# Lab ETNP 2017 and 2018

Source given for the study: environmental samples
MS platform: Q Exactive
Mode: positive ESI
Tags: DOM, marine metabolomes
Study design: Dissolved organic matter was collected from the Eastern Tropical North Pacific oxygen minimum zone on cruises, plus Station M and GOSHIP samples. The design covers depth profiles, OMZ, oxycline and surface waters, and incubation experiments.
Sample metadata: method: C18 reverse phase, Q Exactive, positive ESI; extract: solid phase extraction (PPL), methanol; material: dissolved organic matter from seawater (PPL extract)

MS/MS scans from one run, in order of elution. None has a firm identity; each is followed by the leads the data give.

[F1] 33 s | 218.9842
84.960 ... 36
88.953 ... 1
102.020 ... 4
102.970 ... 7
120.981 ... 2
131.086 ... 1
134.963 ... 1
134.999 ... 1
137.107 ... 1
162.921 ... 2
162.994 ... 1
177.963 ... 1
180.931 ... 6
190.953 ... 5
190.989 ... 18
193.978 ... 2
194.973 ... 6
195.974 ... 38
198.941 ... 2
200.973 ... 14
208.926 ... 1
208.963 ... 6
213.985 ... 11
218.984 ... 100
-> Likely inorganic or metal-containing ion.

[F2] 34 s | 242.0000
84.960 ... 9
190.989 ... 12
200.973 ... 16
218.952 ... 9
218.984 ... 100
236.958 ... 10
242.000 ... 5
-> Likely inorganic or metal-containing ion.

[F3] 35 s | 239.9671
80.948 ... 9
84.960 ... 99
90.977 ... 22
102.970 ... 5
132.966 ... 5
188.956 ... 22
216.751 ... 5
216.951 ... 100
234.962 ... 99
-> Likely inorganic or metal-containing ion.

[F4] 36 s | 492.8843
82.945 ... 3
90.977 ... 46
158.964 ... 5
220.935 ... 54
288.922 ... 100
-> Likely inorganic or metal-containing ion.

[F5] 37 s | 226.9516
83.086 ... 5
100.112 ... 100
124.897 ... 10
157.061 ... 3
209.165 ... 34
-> Likely inorganic or metal-containing ion. This scan alone may not settle the call.

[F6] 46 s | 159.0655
76.928 ... 27
81.034 ... 25 (C5H5O+)
85.029 ... 64 (C4H5O2+)
85.065 ... 6 (C5H9O+)
97.008 ... 15
97.028 ... 53 (C5H5O2+)
99.044 ... 95 (C5H7O2+)
106.992 ... 13
109.028 ... 5 (C6H5O2+)
111.044 ... 17 (C6H7O2+)
113.023 ... 5 (C5H5O3+)
113.060 ... 15 (C6H9O2+)
114.055 ... 20
115.123 ... 17
116.966 ... 14
117.055 ... 17 (C5H9O3+)
117.991 ... 17
122.019 ... 28
125.003 ... 20
127.039 ... 27 (C6H7O3+)
128.951 ... 27
130.982 ... 14
135.946 ... 5
136.035 ... 33
141.055 ... 10 (C7H9O3+)
145.013 ... 6
146.961 ... 17
159.066 ... 100 (C7H11O4+ (precursor))
-> Tentative composition C7H11O4+. Possibly formed in the source.

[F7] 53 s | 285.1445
97.028 ... 1 (C5H5O2+)
124.076 ... 1 (C7H10NO+)
138.055 ... 1 (C7H8NO2+)
151.087 ... 1 (C8H11N2O+)
164.070 ... 1 (C9H10NO2+)
185.092 ... 3 (C8H13N2O3+)
195.112 ... 1 (C10H15N2O2+)
197.092 ... 12 (C9H13N2O3+)
211.108 ... 1 (C10H15N2O3+)
224.116 ... 2 (C11H16N2O3+•)
225.087 ... 1 (C10H13N2O4+)
225.124 ... 4 (C11H17N2O3+ (*N=C1CC(O)(CO)CC(NC=CC)=C1OC))
226.131 ... 5 (C11H18N2O3+•)
239.103 ... 5 (C11H15N2O4+)
239.139 ... 4 (C12H19N2O3+)
241.082 ... 5 (C10H13N2O5+)
241.155 ... 1 (C12H21N2O3+)
244.130 ... 1
252.110 ... 5 (C12H16N2O4+•)
253.118 ... 2 (C12H17N2O4+)
262.143 ... 1
267.097 ... 2
267.135 ... 2 (C13H19N2O4+)
270.121 ... 11 (C12H18N2O5+•)
271.129 ... 1 (C12H19N2O5+)
285.144 ... 100 (C13H21N2O5+ (precursor))
-> Likely Palythene, CC=CNC1=C(OC)C(=NCC(=O)O)CC(O)(CO)C1 (C13H20N2O5, [M+H]+). Likely class: Carboxylic acids and derivatives.
Chance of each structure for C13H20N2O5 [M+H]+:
  Palythene, CC=CNC1=C(OC)C(=NCC(=O)O)CC(O)(CO)C1: 0.74
  none of these: 0.26

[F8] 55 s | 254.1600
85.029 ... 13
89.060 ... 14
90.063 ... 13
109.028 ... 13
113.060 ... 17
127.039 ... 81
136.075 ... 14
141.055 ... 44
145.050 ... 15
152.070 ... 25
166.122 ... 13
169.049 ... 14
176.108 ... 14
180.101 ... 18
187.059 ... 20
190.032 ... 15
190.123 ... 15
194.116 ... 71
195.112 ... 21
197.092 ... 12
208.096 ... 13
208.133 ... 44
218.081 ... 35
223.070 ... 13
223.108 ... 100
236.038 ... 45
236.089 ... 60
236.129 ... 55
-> Tentative composition C10H24NO6+. This spectrum alone may not be enough to confirm it.

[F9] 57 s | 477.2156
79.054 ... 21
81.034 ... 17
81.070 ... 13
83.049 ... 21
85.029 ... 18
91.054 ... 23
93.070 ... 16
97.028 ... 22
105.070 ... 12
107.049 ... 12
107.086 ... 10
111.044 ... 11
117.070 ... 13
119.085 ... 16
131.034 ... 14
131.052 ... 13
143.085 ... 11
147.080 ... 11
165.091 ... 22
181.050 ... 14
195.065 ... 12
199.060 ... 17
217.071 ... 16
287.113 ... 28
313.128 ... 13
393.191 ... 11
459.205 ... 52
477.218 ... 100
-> Precursor loses H2O to 459.205. Fragments with one fitting formula: 143.085 C11H11+, 131.034 C5H7O4+, 119.085 C9H11+, 117.070 C9H9+, 111.044 C6H7O2+, 107.086 C8H11+, 107.049 C7H7O+, 105.070 C8H9+, 97.028 C5H5O2+, 93.070 C7H9+, 91.054 C7H7+, 85.029 C4H5O2+, 83.049 C5H7O+, 81.070 C6H9+, 81.034 C5H5O+, 79.054 C6H7+. Often a marker: 91.054 (benzyl or tropylium); isomers are possible. Ranked ion formulas (unconfirmed): C22H37O9S+, score 0.34. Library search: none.

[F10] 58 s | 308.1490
84.081 ... 1 (C5H10N+)
96.044 ... 1 (C5H6NO+)
97.029 ... 1 (C5H5O2+)
99.044 ... 1 (C5H7O2+)
100.076 ... 1 (C5H10NO+)
110.060 ... 2 (C6H8NO+)
118.065 ... 1 (C8H8N+)
126.055 ... 1 (C6H8NO2+)
128.071 ... 1 (C6H10NO2+)
135.044 ... 1 (C8H7O2+)
136.076 ... 1 (C8H10NO+)
138.055 ... 3 (C7H8NO2+)
152.071 ... 1 (C8H10NO2+)
164.071 ... 2 (C9H10NO2+)
176.092 ... 1 (C7H14NO4+)
178.086 ... 1 (C10H12NO2+)
206.081 ... 1 (C11H12NO3+)
206.118 ... 1 (C12H16NO2+)
244.099 ... 2
262.108 ... 2 (C14H16NO4+)
264.080 ... 2
264.124 ... 2 (C14H18NO4+)
277.177 ... 2
280.076 ... 1
290.105 ... 5
290.144 ... 2
291.099 ... 2
308.150 ... 100 (C16H22NO5+ (precursor))
-> Tentative composition C16H22NO5+. This scan alone may not settle the call.

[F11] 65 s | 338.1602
85.028 ... 2 (C4H5O2+)
88.076 ... 1
95.049 ... 1 (C6H7O+)
97.064 ... 1 (C6H9O+)
98.060 ... 1
122.060 ... 1
130.086 ... 1
142.086 ... 1
160.097 ... 4 (C7H14NO3+)
169.100 ... 1
174.112 ... 1 (C8H16NO3+)
178.107 ... 3 (C7H16NO4+)
217.043 ... 1
218.082 ... 1 (C12H12NO3+)
274.107 ... 1 (C15H16NO4+)
274.142 ... 1
276.124 ... 1 (C15H18NO4+)
276.160 ... 1 (C16H22NO3+)
293.111 ... 2
294.143 ... 1
294.174 ... 1
310.135 ... 1
320.075 ... 3
320.119 ... 4
320.154 ... 3
321.109 ... 5
321.145 ... 1
338.161 ... 100 (C17H24NO6+ (precursor))
-> Composition C17H24NO6+; not identified further. This scan alone may not settle the call.

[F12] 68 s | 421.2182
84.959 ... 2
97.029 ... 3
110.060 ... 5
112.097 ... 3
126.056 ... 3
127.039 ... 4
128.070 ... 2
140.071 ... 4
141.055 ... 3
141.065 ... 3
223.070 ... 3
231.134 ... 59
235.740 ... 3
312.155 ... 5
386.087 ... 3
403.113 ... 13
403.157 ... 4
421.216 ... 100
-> Fragments with one fitting formula: 141.065 C6H9N2O2+, 141.055 C7H9O3+, 140.071 C7H10NO2+, 127.039 C6H7O3+, 110.060 C6H8NO+. No formula scored well. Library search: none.

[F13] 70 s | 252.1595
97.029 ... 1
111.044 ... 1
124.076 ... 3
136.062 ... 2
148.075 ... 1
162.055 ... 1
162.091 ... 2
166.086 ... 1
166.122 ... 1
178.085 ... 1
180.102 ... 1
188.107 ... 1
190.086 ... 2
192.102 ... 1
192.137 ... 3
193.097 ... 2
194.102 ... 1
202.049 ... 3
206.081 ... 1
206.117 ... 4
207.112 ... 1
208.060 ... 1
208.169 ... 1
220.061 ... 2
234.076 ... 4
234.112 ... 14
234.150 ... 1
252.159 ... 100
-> Tentative composition C14H22NO3+.

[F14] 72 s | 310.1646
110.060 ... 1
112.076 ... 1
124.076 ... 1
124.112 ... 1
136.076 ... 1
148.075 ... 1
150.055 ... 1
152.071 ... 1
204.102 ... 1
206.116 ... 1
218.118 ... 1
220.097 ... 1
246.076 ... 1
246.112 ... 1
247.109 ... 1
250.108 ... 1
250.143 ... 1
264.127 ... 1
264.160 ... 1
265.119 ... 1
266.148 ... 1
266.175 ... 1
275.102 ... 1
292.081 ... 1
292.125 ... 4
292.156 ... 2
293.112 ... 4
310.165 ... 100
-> Composition C16H24NO5+; not identified further. Another ion of the same compound would help confirm this.

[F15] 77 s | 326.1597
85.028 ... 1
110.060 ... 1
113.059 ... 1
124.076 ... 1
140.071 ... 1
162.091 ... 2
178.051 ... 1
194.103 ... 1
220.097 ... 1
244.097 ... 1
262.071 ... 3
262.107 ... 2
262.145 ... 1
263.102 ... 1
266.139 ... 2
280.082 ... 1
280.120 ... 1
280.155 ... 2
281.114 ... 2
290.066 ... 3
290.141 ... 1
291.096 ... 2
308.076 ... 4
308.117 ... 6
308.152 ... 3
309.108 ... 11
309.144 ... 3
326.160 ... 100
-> Tentative composition C16H24NO6+. Another ion of the same compound would help confirm this.
